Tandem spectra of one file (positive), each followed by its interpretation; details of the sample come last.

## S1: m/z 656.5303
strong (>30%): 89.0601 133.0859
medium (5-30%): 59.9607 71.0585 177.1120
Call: [M+NH4]+ of C34H70O10; a weak lead is CCCCCCCCCCCCCCCCOCCOCCOCCOCCOCCOCCOCCOCCOCCO or something close to it. Likely class: Organooxygen compounds. Confidence 0.51. RT 354 s.
Ranked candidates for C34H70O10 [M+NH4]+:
  CCCCCCCCCCCCCCCCOCCOCCOCCOCCOCCOCCOCCOCCOCCO 0.26
  CCCCCCCCOCCOCCOCCOCCOCCOCCOCCOCCOCCOCCCCCCCC 0.04
  CCCCCCCCCCOCCOCCOCCOCCOCCOCCOCCOCCOCCOCCCCCC 0.04
  none of these 0.66

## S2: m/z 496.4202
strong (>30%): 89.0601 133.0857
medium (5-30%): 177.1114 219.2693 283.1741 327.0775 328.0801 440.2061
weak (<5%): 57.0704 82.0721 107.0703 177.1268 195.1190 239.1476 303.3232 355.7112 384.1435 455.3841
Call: Best ion formula, uncertain: C26H58NO7+. This spectrum alone may not be enough to confirm it. Confidence 0.78. RT 356 s.
Ranked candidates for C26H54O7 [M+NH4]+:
  3,6,9,12,15,18-Hexaoxadotriacontan-1-ol, CCCCCCCCCCCCCCOCCOCCOCCOCCOCCOCCO 0.20
  CCCCCCCCCCCCC(C)OCCOCCOCCOCCOCCOCCO (in silico) 0.03
  none of these 0.77

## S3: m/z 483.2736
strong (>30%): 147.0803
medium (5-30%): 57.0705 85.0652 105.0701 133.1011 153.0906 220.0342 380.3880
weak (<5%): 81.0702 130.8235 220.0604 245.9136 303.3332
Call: Composition C29H39O6+; not identified further. This scan alone may not settle the call. Confidence 0.95. RT 358 s.

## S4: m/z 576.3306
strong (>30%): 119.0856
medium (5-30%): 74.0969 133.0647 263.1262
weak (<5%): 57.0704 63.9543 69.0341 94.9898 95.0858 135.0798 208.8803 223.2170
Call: By mass alone: 119.0856 C9H11+, 74.0969 C4H12N+. RT 360 s.

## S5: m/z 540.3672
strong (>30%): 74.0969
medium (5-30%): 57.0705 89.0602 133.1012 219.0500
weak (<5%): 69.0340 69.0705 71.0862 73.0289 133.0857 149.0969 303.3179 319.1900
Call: Best ion formula, uncertain: C33H50NO5+. This spectrum alone may not be enough to confirm it. Confidence 0.57. RT 364 s.
Ranked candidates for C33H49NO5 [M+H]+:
  Phe-DCA, CC(CCC(=O)NC(Cc1ccccc1)C(=O)O)C1CCC2C3CCC4CC(O)CCC4(C)C3CC(O)C12C 0.12
  none of these 0.88

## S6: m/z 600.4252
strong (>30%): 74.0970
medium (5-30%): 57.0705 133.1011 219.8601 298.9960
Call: Best ion formula, uncertain: C36H58NO6+. Confidence 0.71. RT 366 s.

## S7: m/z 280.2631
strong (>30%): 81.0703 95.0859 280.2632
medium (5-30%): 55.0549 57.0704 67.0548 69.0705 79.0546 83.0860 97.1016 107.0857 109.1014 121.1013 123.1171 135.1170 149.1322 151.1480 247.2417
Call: Tentatively the lipid FA 18:2 amide (C18H33NO, [M+H]+). Confidence 0.63. RT 367 s.

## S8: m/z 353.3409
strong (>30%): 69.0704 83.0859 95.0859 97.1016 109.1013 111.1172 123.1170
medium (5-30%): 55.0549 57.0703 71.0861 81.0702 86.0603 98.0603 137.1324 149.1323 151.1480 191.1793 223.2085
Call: Ion C23H45O2+, likely [M+H]+ of C23H44O2; structure open. Confidence 0.86. RT 369 s.

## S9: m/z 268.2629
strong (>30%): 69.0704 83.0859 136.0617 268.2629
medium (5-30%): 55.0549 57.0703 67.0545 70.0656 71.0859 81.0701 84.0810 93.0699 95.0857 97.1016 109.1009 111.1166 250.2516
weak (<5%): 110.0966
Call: Best ion formula, uncertain: C17H34NO+. Confidence 0.53. RT 370 s.

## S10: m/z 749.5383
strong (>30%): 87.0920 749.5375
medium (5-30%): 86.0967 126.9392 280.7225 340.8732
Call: By mass alone: 87.0920 C4H11N2+, 86.0967 C5H12N+. Possible markers: 86.0967 (leucine or isoleucine immonium). RT 370 s.

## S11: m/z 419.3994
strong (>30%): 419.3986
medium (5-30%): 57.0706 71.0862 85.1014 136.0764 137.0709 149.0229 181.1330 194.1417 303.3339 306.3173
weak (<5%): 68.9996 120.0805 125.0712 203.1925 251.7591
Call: By mass alone: 137.0709 C7H9N2O+, 125.0712 C6H9N2O+, 120.0805 C8H10N+, 85.1014 C6H13+. Possible markers: 120.0805 (phenylalanine immonium). RT 378 s.

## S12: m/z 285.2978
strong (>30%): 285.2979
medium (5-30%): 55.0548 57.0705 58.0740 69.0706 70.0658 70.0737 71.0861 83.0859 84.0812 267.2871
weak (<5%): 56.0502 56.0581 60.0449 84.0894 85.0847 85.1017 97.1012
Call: Ion C18H38NO+, likely [M+H]+ of C18H37NO; structure open. What was isolated is the M+1 isotope of that ion. Confidence 0.72. RT 380 s.

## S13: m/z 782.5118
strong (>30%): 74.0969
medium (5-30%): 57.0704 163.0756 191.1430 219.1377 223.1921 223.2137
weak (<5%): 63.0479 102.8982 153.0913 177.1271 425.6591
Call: By mass alone: 74.0969 C4H12N+, 57.0704 C4H9+. RT 384 s.

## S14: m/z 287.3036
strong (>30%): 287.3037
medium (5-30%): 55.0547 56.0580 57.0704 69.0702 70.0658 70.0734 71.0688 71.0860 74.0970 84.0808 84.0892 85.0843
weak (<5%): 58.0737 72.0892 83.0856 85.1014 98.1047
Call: By mass alone: 84.0808 C5H10N+, 71.0860 C5H11+, 69.0702 C5H9+, 57.0704 C4H9+, 55.0547 C4H7+. Possible markers: 84.0808 (lysine or pipecolate immonium). RT 386 s.

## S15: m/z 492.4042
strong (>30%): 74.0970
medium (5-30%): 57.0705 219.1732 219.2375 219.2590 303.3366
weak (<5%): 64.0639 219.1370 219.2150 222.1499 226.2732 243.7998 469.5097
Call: Ranked ion formulas (unconfirmed): C30H54NO4+ (score 0.16, explains 26%). By mass alone: 74.0970 C4H12N+. RT 393 s.

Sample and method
Species: Pseudomonas donghuensis
MS platform: Q Exactive HF
Strain: SVBP6
Data set: Pseudomonas donghuensis - fungistatic metabolite - Kinetic profile
Keywords: Natural compounds, rhizobacteria, Membrane protein
Accession: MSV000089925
